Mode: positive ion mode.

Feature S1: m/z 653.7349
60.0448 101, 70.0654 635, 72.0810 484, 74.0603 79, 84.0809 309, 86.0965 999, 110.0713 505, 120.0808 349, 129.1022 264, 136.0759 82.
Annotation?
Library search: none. Formula: undetermined. Small ions: 136.0759 C8H10NO+, 129.1022 C6H13N2O+, 120.0808 C8H10N+, 110.0713 C5H8N3+, 86.0965 C5H12N+, 84.0809 C5H10N+, 74.0603 C3H8NO+, 72.0810 C4H10N+, 70.0654 C4H8N+, 60.0448 C2H6NO+. Commonly read as 120.0808 (phenylalanine immonium), 110.0713 (histidine immonium), 86.0965 (leucine or isoleucine immonium), though other structures fit. tR 261 s.

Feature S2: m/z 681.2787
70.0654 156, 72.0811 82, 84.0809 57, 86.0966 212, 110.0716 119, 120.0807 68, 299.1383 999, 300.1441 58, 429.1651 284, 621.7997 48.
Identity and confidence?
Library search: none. Formula: undetermined. Small ions: 120.0807 C8H10N+, 86.0966 C5H12N+, 84.0809 C5H10N+, 72.0811 C4H10N+, 70.0654 C4H8N+. Commonly read as 86.0966 (leucine or isoleucine immonium), 70.0654 (proline immonium), though other structures fit. tR 244 s.

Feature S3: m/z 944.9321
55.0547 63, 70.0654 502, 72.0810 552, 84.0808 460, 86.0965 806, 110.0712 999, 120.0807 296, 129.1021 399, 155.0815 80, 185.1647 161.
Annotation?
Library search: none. Formula: undetermined. Small ions: 155.0815 C7H11N2O2+, 129.1021 C6H13N2O+, 120.0807 C8H10N+, 110.0712 C5H8N3+, 86.0965 C5H12N+, 84.0808 C5H10N+, 72.0810 C4H10N+, 70.0654 C4H8N+, 55.0547 C4H7+. Commonly read as 120.0807 (phenylalanine immonium), 110.0712 (histidine immonium), 86.0965 (leucine or isoleucine immonium), though other structures fit. tR 259 s.
